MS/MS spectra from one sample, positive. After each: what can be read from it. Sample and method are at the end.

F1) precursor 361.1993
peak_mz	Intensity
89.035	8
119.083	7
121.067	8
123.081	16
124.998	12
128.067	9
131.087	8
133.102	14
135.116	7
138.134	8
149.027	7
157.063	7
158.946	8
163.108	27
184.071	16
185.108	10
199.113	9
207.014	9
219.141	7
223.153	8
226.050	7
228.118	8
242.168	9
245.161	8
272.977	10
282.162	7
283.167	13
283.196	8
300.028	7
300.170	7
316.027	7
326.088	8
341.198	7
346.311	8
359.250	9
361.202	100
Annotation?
Fragments with one fitting formula: 163.108 C6H15N2O3+, 133.102 C10H13+, 123.081 C8H11O+. Observed at 4.5 min.

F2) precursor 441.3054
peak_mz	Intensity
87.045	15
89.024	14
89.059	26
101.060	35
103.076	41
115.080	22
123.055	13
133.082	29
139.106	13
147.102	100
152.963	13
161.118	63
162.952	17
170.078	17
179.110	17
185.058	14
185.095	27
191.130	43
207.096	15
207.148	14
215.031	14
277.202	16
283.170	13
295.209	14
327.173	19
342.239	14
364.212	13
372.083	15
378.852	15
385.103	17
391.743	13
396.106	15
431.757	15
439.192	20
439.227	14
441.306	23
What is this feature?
Fragments with one fitting formula: 147.102 C7H15O3+. Observed at 4.3 min.

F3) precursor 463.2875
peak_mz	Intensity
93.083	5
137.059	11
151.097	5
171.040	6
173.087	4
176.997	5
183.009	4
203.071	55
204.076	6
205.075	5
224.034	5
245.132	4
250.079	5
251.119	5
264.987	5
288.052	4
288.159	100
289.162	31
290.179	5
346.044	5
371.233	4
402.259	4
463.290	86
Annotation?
Fragments with one fitting formula: 171.040 C6H7N2O4+, 151.097 C6H15O4+. Observed at 4.3 min.

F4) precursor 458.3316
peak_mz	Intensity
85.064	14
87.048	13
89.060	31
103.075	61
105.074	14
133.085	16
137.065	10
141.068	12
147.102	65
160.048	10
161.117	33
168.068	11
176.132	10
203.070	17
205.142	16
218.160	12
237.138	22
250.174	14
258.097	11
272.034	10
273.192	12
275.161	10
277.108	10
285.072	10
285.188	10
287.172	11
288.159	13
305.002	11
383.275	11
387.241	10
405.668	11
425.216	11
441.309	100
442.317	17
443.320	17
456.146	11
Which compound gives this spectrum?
Fragments with one fitting formula: 161.117 C8H17O3+, 147.102 C7H15O3+, 89.060 C4H9O2+, 85.064 C5H9O+. Observed at 4.3 min.

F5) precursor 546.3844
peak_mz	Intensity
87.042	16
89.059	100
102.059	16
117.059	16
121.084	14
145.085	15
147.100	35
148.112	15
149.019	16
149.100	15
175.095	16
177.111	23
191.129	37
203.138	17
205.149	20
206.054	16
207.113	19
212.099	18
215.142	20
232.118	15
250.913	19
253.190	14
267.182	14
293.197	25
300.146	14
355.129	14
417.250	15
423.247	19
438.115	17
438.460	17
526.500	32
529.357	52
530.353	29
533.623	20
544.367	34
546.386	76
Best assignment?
Losses from the precursor: NH3 to 529.357. Fragments with one fitting formula: 148.112 C10H14N+, 89.059 C4H9O2+. Observed at 4.5 min.

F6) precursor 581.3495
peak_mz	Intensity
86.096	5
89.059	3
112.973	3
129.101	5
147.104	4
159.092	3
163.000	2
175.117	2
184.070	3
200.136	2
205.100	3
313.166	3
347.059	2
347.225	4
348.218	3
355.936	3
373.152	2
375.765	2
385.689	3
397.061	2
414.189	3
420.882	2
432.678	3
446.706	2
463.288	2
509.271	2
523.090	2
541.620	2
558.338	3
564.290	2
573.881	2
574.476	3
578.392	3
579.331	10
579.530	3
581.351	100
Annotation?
Fragments with one fitting formula: 159.092 C10H11N2+, 86.096 C5H12N+. Observed at 4.3 min.

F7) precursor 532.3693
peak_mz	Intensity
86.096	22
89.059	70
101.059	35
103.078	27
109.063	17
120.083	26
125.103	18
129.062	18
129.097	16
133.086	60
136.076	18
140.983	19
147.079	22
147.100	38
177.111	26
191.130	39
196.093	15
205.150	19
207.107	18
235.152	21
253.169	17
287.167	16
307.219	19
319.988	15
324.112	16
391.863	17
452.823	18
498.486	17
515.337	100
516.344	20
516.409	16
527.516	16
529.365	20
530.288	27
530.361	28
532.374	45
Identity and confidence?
Fragments with one fitting formula: 136.076 C8H10NO+, 133.086 C6H13O3+, 89.059 C4H9O2+, 86.096 C5H12N+. Observed at 4.2 min.

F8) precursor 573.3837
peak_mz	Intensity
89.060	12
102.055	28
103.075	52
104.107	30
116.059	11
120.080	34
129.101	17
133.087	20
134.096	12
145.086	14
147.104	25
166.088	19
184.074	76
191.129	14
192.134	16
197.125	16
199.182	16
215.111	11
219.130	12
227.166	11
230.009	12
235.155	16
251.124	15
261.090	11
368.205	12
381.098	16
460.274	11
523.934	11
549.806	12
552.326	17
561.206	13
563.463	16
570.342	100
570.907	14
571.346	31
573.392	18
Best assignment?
Fragments with one fitting formula: 145.086 C7H13O3+, 104.107 C5H14NO+, 102.055 C4H8NO2+, 89.060 C4H9O2+. Observed at 4.6 min.

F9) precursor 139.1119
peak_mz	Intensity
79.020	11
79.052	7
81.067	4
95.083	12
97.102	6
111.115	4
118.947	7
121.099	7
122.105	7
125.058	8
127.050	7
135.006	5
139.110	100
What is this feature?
Ion C9H15O+, likely [M+H]+ of C9H14O; structure open. Observed at 4.3 min.

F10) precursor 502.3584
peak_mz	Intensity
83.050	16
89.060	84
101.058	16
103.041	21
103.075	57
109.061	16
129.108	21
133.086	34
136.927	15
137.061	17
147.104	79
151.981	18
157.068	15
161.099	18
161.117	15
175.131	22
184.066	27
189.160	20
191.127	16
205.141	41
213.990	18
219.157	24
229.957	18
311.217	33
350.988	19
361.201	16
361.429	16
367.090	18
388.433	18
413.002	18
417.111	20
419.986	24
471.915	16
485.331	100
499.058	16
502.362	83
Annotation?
Losses from the precursor: NH3 to 485.331. Fragments with one fitting formula: 161.117 C8H17O3+, 133.086 C6H13O3+, 103.075 C5H11O2+, 89.060 C4H9O2+. Observed at 4.5 min.

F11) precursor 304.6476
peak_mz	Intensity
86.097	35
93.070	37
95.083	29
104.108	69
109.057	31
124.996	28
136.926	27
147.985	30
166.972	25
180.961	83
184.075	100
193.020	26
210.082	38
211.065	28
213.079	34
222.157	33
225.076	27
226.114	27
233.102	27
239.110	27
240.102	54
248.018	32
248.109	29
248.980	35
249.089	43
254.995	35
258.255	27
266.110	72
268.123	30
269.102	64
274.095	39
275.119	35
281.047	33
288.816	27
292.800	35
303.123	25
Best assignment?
Fragments with one fitting formula: 93.070 C7H9+, 86.097 C5H12N+. Observed at 4.4 min.

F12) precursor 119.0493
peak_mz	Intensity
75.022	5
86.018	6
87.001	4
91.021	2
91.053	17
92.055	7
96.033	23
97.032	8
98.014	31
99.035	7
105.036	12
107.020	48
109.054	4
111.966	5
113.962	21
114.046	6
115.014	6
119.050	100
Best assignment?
Ion formula probably C8H7O+. A better scan would help confirm this. Observed at 4.2 min.

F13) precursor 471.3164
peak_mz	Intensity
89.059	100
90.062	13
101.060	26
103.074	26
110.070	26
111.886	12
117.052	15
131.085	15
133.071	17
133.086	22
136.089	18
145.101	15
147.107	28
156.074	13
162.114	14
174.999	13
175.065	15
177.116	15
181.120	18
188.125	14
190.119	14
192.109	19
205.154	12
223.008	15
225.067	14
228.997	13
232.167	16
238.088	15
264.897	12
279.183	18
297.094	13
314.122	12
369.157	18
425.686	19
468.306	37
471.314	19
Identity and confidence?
Ion formula probably C22H47O10+. Much of the strong signal is not assigned to this ion. Observed at 4.1 min.

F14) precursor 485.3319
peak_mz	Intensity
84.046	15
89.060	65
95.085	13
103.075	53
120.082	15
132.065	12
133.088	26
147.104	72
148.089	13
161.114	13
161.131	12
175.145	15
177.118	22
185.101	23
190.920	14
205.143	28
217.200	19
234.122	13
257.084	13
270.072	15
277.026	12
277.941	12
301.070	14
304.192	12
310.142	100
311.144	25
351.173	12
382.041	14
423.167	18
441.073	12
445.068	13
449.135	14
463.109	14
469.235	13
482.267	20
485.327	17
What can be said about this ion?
Fragments with one fitting formula: 132.065 C5H10NO3+, 89.060 C4H9O2+. Observed at 4.5 min.

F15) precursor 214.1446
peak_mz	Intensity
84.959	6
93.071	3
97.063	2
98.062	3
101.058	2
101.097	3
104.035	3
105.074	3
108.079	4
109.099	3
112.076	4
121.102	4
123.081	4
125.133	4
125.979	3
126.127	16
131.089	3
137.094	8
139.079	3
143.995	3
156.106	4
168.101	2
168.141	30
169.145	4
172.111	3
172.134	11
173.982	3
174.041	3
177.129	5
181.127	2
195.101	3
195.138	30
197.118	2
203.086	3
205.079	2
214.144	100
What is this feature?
Ion formula C11H20NO3+; adduct and structure open. A better scan would help confirm this. Observed at 4.5 min.

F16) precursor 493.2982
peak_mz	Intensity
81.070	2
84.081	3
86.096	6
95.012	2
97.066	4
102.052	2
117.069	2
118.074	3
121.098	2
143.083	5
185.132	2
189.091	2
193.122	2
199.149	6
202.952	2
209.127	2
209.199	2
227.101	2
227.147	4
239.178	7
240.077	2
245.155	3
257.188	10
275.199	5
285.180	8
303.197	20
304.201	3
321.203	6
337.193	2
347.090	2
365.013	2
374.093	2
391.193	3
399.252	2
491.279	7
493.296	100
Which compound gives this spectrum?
Fragments with one fitting formula: 86.096 C5H12N+, 84.081 C5H10N+, 81.070 C6H9+. Observed at 4.1 min.

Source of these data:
Source: Homo sapiens
Acquired on: maXis 4G
Preparation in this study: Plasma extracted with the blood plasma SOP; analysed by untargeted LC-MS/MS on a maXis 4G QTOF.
Material: blood plasma
Clinical group: healthy
Title: Nobel twin study blood plasma
Tags: blood, serum, twins, NAFLD, Cirrhosis
MassIVE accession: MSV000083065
